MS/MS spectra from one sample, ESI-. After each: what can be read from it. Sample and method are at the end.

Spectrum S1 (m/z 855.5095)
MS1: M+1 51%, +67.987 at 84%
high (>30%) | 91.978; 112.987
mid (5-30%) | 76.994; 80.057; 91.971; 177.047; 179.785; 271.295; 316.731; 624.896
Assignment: Best ion formula, uncertain: C45H76O13P-. A better scan would help confirm this. Some main peaks are unassigned, so the spectrum may be mixed. tR 7.0 min. Energy setting: 27.5.

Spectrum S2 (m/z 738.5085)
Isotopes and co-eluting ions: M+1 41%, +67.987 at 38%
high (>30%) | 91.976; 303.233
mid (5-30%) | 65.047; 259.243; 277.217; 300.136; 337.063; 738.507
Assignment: Likely the lipid PE 36:4 (C41H74NO8P, [M-H]-). tR 7.0 min. Energy setting: 27.5.
Peak formulas, by exact mass: 259.243 C19H31- | 277.217 C18H29O2- | 303.233 C20H31O2- | 738.507 precursor

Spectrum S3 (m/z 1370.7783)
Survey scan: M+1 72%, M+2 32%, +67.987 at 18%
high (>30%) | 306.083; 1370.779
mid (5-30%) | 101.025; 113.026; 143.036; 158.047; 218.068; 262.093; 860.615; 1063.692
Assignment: Tentatively CCCCCCCCCCCCCC=CC(O)C(COC1OC(CO)C(OC2OC(CO)C(OC3OC(CO)C(O)C(O)C3NC(C)=O)C(OC3(C(=O)O)CC(O)C(NC(=O)CO)C(C(O)C(O)CO)O3)C2O)C(O)C1O)NC(=O)CCCCCCCCCCCCCCC or a related isomer (C65H117N3O27, [M-H]-). Likely class: Sphingolipids. tR 7.1 min. Energy setting: 27.5.
Peak formulas, by exact mass: 101.025 C4H5O3- | 143.036 C6H7O4- | 158.047 C6H8NO4- | 218.068 C8H12NO6- | 262.093 C10H16NO7- | 306.083 C11H16NO9- | 1370.779 precursor
Chance of each structure for C65H117N3O27 [M-H]-: 41% CCCCCCCCCCCCCC=CC(O)C(COC1OC(CO)C(OC2OC(CO)C(OC3OC(CO)C(O)C(O)C3NC(C)=O)C(OC3(C(=O)O)CC(O)C(NC(=O)CO)C(C(O)C(O)CO)O3)C2O)C(O)C1O)NC(=O)CCCCCCCCCCCCCCC | 8% GM2 t18:0/16:1, CCCCCCC=CCCCCCCCC(=O)NC(COC1OC(CO)C(OC2OC(CO)C(OC3OC(CO)C(O)C(O)C3NC(C)=O)C(OC3(C(=O)O)CC(O)C(NC(C)=O)C(C(O)C(O)CO)O3)C2O)C(O)C1O)C(O)C(O)CCCCCCCCCCCCCC | 51% none of these

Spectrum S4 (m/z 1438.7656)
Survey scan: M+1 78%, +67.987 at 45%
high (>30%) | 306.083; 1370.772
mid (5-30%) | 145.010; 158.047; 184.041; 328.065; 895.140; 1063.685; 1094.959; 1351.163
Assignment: Tentatively CCCCCCCCCCCCCC=CC(O)C(COC1OC(CO)C(OC2OC(CO)C(OC3OC(CO)C(O)C(O)C3NC(C)=O)C(OC3(C(=O)O)CC(O)C(NC(=O)CO)C(C(O)C(O)CO)O3)C2O)C(O)C1O)NC(=O)CCCCCCCCCCCCCCC or a related isomer (C65H117N3O27, [M-H+HCOONa]-). Likely class: Sphingolipids. This ion alone may not settle the call. tR 7.1 min. Energy setting: 27.5.
Peak formulas, by exact mass: 158.047 C6H8NO4- | 184.041 C11H6NO2-

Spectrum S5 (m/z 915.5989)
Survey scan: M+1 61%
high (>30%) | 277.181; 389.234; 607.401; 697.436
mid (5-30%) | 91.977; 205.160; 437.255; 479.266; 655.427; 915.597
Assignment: Tentatively CC(C)(C)c1cc(CCC(=O)OCC(CO)(COC(=O)CCc2cc(C(C)(C)C)c(O)c(C(C)(C)C)c2)COC(=O)CCc2cc(C(C)(C)C)c(O)c(C(C)(C)C)c2)cc(C(C)(C)C)c1O or a related isomer (C56H84O10, [M-H]-). Likely class: Benzene and substituted derivatives. tR 7.1 min. Energy setting: 27.5.
Peak formulas, by exact mass: 205.160 C14H21O- | 277.181 C17H25O3- | 389.234 C23H33O5- | 437.255 C24H37O7- | 479.266 C26H39O8- | 607.401 C38H55O6- | 655.427 C39H59O8- | 697.436 C41H61O9- | 915.597 precursor
Chance of each structure for C56H84O10 [M-H]-: 36% CC(C)(C)c1cc(CCC(=O)OCC(CO)(COC(=O)CCc2cc(C(C)(C)C)c(O)c(C(C)(C)C)c2)COC(=O)CCc2cc(C(C)(C)C)c(O)c(C(C)(C)C)c2)cc(C(C)(C)C)c1O | 64% none of these

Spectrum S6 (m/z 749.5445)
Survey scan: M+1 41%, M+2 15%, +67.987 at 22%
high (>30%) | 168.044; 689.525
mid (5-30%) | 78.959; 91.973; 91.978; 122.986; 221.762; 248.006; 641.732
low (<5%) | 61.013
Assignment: Likely the lipid SM 33:1;O3 (C38H77N2O7P, [M+HCOO]-). tR 7.1 min. Energy setting: 27.5.
Peak formulas, by exact mass: 78.959 O3P- | 122.986 C2H4O4P- | 168.044 C4H11NO4P- | 689.525 C37H74N2O7P-

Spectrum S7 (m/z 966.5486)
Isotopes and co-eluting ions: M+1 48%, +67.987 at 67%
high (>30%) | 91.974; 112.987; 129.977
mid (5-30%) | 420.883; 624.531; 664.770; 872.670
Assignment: Best ion formula, uncertain: C52H82NNaO12P-. This ion alone may not settle the call. tR 7.2 min. Energy setting: 27.5.
Peak formulas, by exact mass: 112.987 C4HO4- | 129.977 CHNNaO5-

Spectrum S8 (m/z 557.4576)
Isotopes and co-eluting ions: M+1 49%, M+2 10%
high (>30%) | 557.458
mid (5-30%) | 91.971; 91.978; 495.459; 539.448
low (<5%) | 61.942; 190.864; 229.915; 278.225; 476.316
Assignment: Best ion formula, uncertain: C36H61O4-. tR 7.2 min. Energy setting: 27.5.

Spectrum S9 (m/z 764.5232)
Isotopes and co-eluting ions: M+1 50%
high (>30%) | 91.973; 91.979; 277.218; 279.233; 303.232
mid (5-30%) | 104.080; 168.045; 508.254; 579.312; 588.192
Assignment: C43H75NO8P-; most likely C43H76NO8P as [M-H]-. No structure assigned. Likely class: Glycerophospholipids. tR 7.2 min. Energy setting: 27.5.
Peak formulas, by exact mass: 168.045 C4H11NO4P- | 277.218 C18H29O2- | 279.233 C18H31O2- | 303.232 C20H31O2- | 579.312 C31H48O8P-
Chance of each structure for C43H76NO8P [M-H]-: 30% CCC=CCC=CCC=CCCCCCCCC(=O)OCC(COP(=O)(O)OCCN(C)C)OC(=O)CCCCCCCC=CCC=CCCCCC | 70% none of these

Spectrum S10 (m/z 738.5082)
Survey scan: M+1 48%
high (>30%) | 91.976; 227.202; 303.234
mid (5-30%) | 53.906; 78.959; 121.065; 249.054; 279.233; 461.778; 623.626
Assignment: C41H73NO8P-; most likely C41H74NO8P as [M-H]-. No structure assigned. Likely class: Glycerophospholipids. tR 7.3 min. Energy setting: 27.5.
Peak formulas, by exact mass: 78.959 O3P- | 121.065 C8H9O- | 227.202 C14H27O2- | 249.054 C9H14O6P- | 279.233 C18H31O2- | 303.234 C20H31O2-
Chance of each structure for C41H74NO8P [M-H]-: 26% CCC=CCC=CCC=CCC=CCCCCCCC(=O)OC(COC(=O)CCCCCCCCCCCCC)COP(=O)(O)OCCN(C)C | 20% CCC=CCC=CCC=CCC=CCCCCCCC(=O)OCC(COP(=O)(O)OCCN(C)C)OC(=O)CCCCCCCCCCCCC | 54% none of these

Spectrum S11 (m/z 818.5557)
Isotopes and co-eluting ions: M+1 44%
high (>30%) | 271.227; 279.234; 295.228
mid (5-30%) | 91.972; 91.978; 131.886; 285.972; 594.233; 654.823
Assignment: A weak lead: PC 34:2;O, C42H80NO9P, [M+HCOO]-. A better scan would help confirm this. tR 7.3 min. Energy setting: 27.5.
Peak formulas, by exact mass: 271.227 C16H31O3- | 279.234 C18H31O2- | 295.228 C18H31O3-

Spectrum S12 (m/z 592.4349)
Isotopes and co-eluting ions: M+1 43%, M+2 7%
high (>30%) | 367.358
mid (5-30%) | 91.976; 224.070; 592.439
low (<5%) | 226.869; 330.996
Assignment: Best ion formula, uncertain: C31H63NO7P-. tR 7.4 min. Energy setting: 27.5.
Peak formulas, by exact mass: 224.070 C7H15NO5P- | 367.358 C24H47O2- | 592.439 precursor
Chance of each structure for C31H64NO7P [M-H]-: 42% CCCCCCCCCCCCCCCCCCCCCCCC(=O)OCC(O)COP(=O)(O)OCCN(C)C | 58% none of these

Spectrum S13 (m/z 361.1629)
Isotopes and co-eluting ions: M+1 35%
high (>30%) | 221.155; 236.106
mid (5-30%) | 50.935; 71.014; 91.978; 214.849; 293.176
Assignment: Fragments with one fitting formula: 71.014 C3H3O2-. Candidate ion formulas, none certain: C20H25O6-, score 0.18. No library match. tR 7.5 min. Energy setting: 27.5.

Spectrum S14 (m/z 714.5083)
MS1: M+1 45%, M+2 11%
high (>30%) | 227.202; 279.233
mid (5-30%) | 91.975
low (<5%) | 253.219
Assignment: C39H73NO8P-; most likely C39H74NO8P as [M-H]-. No structure assigned. Likely class: Glycerophospholipids. tR 7.5 min. Energy setting: 27.5.
Peak formulas, by exact mass: 227.202 C14H27O2- | 253.219 C16H29O2- | 279.233 C18H31O2-
Chance of each structure for C39H74NO8P [M-H]-: 26% CCCCCC=CCC=CCCCCCCCC(=O)OC(COC(=O)CCCCCCCCCCCCC)COP(=O)(O)OCCN(C)C | 22% CCCCCC=CCC=CCCCCCCCC(=O)OCC(COP(=O)(O)OCCN(C)C)OC(=O)CCCCCCCCCCCCC | 52% none of these

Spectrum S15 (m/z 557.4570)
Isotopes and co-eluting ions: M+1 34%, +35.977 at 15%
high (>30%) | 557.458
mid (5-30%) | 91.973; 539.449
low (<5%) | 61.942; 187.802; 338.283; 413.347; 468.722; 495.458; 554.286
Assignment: Best ion formula, uncertain: C36H61O4-. tR 7.5 min. Energy setting: 27.5.

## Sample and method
Organism: Mus musculus
Acquired on: Thermo Q Exactive Orbitrap
Treatment: vehicle
Medium: high-fat diet
Material: blood plasma
This injection: chromatography: Reversed phase; Thermo Acclaim C30 (150 x 2.1mm,3um); diet: HFD; sample source: Plasma
Study: Diet modulates the protective effects of dimethyl fumarate mediated by the immunometabolic neutrophil receptor HCA2 - Lipidomics
Accession: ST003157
